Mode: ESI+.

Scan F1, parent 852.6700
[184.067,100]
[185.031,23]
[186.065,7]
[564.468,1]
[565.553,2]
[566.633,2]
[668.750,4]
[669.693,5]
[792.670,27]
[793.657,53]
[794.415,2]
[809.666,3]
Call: Tentative composition C50H93NO7P+. What was isolated is the M+2 isotope of that ion. Eluted at 22.8 min.

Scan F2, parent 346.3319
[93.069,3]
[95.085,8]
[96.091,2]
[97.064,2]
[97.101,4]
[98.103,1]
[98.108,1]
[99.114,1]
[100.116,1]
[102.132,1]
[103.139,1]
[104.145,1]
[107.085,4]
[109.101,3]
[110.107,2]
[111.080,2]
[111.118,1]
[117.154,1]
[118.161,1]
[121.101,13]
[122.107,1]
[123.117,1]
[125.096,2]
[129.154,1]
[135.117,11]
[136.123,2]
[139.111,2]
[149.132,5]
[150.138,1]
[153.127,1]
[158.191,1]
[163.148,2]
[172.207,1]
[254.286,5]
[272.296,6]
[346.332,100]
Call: Small ions: 135.117 C10H15+, 121.101 C9H13+, 107.085 C8H11+, 97.101 C7H13+, 95.085 C7H11+. Eluted at 22.6 min.

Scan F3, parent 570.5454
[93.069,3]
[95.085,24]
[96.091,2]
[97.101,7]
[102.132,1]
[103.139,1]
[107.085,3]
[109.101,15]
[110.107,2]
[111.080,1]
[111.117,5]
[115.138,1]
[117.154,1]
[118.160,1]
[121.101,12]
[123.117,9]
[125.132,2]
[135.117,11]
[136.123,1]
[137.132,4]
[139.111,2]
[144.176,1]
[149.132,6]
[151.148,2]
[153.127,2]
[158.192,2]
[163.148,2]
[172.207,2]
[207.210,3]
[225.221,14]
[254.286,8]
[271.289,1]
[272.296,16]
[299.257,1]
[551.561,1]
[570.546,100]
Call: Small ions: 135.117 C10H15+, 123.117 C9H15+, 121.101 C9H13+, 109.101 C8H13+, 95.085 C7H11+. Eluted at 22.7 min.

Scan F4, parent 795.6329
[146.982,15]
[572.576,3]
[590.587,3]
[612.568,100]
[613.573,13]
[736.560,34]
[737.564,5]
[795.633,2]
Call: Main product ions: 736.560 C41H80NNaO6P+, 146.982 C2H5NaO4P+. C44H89N2NaO6P+; most likely C44H89N2O6P as [M+Na]+. No structure assigned. Likely class: Sphingolipids. Eluted at 22.6 min.

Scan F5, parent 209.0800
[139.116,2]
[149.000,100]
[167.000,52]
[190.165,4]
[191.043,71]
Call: The ion is C11H13O4+. This scan alone may not settle the call. Some main peaks are unassigned, so the spectrum may be mixed. Eluted at 22.9 min.

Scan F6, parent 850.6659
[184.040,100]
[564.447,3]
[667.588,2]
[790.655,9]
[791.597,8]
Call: C50H93NO7P+; most likely C50H92NO7P as [M+H]+. No structure assigned. This scan alone may not settle the call. Eluted at 22.9 min.

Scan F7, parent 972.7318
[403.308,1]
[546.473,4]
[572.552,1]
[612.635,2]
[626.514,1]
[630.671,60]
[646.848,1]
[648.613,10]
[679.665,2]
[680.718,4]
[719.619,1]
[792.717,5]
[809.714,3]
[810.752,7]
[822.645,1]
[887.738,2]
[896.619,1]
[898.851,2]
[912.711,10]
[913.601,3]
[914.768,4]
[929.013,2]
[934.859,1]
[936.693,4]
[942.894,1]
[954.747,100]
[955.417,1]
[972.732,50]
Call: The ion is C54H102NO13+. This scan alone may not settle the call. Eluted at 23.0 min.

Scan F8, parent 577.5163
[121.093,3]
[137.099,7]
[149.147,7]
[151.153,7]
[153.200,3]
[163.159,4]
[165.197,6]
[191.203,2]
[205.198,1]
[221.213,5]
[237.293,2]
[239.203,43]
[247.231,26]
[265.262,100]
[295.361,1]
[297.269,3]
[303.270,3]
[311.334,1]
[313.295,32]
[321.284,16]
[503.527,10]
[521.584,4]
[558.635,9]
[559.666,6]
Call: The ion is C37H69O4+. This scan alone may not settle the call. Eluted at 23.2 min.

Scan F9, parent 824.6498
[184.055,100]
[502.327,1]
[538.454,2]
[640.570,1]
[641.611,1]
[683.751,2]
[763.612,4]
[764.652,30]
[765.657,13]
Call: Tentative composition C48H91NO7P+. This scan alone may not settle the call. Some main peaks are unassigned, so the spectrum may be mixed. Eluted at 22.9 min.

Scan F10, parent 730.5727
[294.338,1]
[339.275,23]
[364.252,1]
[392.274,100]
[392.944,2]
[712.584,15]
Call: The ion is C41H81NO7P+. This scan alone may not settle the call. Eluted at 22.9 min.

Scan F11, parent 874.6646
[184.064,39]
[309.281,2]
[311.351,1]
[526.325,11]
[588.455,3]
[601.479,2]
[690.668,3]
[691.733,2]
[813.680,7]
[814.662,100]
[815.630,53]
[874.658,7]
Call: Tentative composition C52H93NO7P+. This scan alone may not settle the call. Eluted at 22.8 min.

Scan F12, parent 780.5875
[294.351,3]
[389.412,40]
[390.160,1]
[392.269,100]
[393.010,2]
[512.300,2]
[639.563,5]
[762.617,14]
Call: Tentative composition C45H83NO7P+. Likely class: Glycerophospholipids. Eluted at 22.6 min.

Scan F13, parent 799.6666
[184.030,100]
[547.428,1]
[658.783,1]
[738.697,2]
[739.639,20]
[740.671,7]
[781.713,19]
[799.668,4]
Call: C46H92N2O6P+; most likely C46H91N2O6P as [M+H]+. No structure assigned. This scan alone may not settle the call. Eluted at 23.0 min.

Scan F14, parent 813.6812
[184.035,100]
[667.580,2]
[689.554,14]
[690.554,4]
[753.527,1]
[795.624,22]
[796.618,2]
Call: Tentative composition C47H94N2O6P+. This scan alone may not settle the call. Eluted at 22.9 min.

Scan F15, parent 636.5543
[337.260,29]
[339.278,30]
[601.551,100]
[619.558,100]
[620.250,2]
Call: Tentative composition C39H74NO5+. This scan alone may not settle the call. Eluted at 22.5 min.

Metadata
Organism or sample type: Homo sapiens
Acquired on: LTQ Velos ETD
This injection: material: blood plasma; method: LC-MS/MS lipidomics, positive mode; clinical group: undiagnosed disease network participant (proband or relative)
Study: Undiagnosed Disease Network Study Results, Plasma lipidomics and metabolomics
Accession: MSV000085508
